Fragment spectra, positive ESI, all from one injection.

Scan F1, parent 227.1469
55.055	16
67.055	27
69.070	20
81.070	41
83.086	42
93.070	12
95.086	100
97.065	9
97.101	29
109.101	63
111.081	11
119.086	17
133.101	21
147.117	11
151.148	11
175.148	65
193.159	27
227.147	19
Likely formula C13H22OS ([M+H]+, ion C13H23OS+). This scan alone may not settle the call. Eluted at 3.3 min.
Peak assignments: 55.055 = C4H7+ | 67.055 = C5H7+ | 69.070 = C5H9+ | 81.070 = C6H9+ | 83.086 = C6H11+ | 93.070 = C7H9+ | 95.086 = C7H11+ | 97.065 = C6H9O+ | 97.101 = C7H13+ | 109.101 = C8H13+ | 111.081 = C7H11O+ | 119.086 = C9H11+ | 133.101 = C10H13+ (C3H10OS lost) | 147.117 = C11H15+ (C2H8OS lost) | 151.148 = C11H19+ (C2H4OS lost) | 175.148 = C13H19+ (H4OS lost) | 193.159 = C13H21O+ (H2S lost) | 227.147 = C13H23OS+ precursor

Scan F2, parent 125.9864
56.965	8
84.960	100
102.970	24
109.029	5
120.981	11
Reads as calcium adduct ion (CaC3H4NO2+). Eluted at 3.3 min.

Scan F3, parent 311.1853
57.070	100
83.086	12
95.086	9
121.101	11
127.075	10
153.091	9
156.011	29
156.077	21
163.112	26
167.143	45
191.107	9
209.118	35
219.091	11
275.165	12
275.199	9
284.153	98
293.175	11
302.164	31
Likely formula C17H26O5 ([M+H]+, ion C17H27O5+). This scan alone may not settle the call. Eluted at 3.3 min.
Peak assignments: 57.070 = C4H9+ | 83.086 = C6H11+ | 95.086 = C7H11+ | 121.101 = C9H13+ | 127.075 = C7H11O2+ | 153.091 = C9H13O2+ | 163.112 = C11H15O+ | 167.143 = C11H19O+ | 191.107 = C12H15O2+ | 209.118 = C12H17O3+ | 275.165 = C17H23O3+ (2 H2O lost) | 293.175 = C17H25O4+ (H2O lost)

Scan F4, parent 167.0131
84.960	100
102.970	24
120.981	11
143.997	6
Reads as inorganic or metal-containing ion. Eluted at 3.3 min.

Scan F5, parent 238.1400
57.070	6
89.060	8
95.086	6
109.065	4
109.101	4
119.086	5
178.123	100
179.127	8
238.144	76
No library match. No confident formula. Fragments with one fitting formula: 95.086 C7H11+, 89.060 C4H9O2+, 57.070 C4H9+. Eluted at 3.3 min.

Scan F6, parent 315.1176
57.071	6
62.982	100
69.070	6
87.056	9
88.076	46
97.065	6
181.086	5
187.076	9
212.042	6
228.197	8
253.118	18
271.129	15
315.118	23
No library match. No confident formula. Precursor loses CO2 to 271.129. Fragments with one fitting formula: 88.076 C4H10NO+, 87.056 C3H7N2O+, 69.070 C5H9+, 57.071 C4H9+. Eluted at 3.3 min.

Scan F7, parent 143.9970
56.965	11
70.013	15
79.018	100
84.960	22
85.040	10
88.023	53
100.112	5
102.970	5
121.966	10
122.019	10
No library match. No confident formula. Fragments with one fitting formula: 79.018 C5H3O+. Eluted at 3.3 min.

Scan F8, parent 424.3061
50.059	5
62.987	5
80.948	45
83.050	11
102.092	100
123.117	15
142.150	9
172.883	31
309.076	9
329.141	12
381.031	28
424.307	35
The ion is C24H42NO5+. This scan alone may not settle the call. Eluted at 3.3 min.
Peak assignments: 83.050 = C5H7O+ | 123.117 = C9H15+ | 424.307 = C24H42NO5+ precursor

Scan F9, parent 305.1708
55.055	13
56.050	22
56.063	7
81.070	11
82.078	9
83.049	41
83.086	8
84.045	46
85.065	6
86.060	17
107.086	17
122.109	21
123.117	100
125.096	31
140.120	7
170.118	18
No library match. Tentative formulas, best first: C13H25N2O6+ 0.44. Fragments with one fitting formula: 123.117 C9H15+, 107.086 C8H11+, 86.060 C4H8NO+, 84.045 C4H6NO+, 83.086 C6H11+, 81.070 C6H9+, 56.050 C3H6N+, 55.055 C4H7+. Possible markers: 84.045 (glutamate or glutamine fragment). Eluted at 3.3 min.

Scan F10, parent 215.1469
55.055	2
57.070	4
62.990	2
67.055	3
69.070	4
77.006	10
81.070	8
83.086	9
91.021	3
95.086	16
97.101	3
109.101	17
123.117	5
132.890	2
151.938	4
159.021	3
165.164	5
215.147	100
Best ion formula, uncertain: C12H23OS+. Eluted at 3.4 min.
Peak assignments: 55.055 = C4H7+ | 57.070 = C4H9+ | 62.990 = CH3OS+ | 67.055 = C5H7+ | 69.070 = C5H9+ | 77.006 = C2H5OS+ | 81.070 = C6H9+ | 83.086 = C6H11+ | 91.021 = C3H7OS+ | 95.086 = C7H11+ | 97.101 = C7H13+ | 109.101 = C8H13+ | 123.117 = C9H15+ (C3H8OS lost) | 165.164 = C12H21+ (H2OS lost) | 215.147 = C12H23OS+ precursor

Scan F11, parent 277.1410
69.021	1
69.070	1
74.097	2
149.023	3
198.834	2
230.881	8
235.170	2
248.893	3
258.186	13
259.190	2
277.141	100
Best ion formula, uncertain: C14H22NaO4+. This scan alone may not settle the call. Eluted at 3.4 min.

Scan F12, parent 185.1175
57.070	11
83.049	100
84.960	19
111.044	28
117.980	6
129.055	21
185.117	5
Likely formula C10H16O3 ([M+H]+, ion C10H17O3+). Eluted at 3.4 min.
Peak assignments: 57.070 = C4H9+ | 83.049 = C5H7O+ | 111.044 = C6H7O2+ (C4H10O lost) | 129.055 = C6H9O3+ (C4H8 lost) | 185.117 = C10H17O3+ precursor

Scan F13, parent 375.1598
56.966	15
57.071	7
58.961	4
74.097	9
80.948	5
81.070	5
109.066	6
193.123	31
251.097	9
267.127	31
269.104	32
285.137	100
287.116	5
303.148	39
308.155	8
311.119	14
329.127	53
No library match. No confident formula. Fragments with one fitting formula: 109.066 C7H9O+, 81.070 C6H9+, 74.097 C4H12N+, 57.071 C4H9+. Eluted at 3.4 min.

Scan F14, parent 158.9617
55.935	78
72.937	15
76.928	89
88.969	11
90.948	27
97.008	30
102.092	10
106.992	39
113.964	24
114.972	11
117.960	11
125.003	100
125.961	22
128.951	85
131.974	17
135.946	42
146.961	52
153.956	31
Reads as inorganic or metal-containing ion. Eluted at 3.4 min.

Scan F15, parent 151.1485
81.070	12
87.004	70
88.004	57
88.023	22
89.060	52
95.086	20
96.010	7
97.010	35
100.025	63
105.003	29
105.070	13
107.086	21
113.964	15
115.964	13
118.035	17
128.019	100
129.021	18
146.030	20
The ion is C11H19+. This scan alone may not settle the call. Some main peaks are unassigned, so the spectrum may be mixed. Eluted at 3.4 min.

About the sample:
Source given for the study: environmental samples
Mass spectrometer: Q Exactive
Preparation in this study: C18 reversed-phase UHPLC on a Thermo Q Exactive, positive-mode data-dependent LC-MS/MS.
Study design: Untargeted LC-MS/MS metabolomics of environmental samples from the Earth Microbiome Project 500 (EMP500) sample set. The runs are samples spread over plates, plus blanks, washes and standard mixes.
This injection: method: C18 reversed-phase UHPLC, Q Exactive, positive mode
Data set: EMP 500 Metabolomics
Tags: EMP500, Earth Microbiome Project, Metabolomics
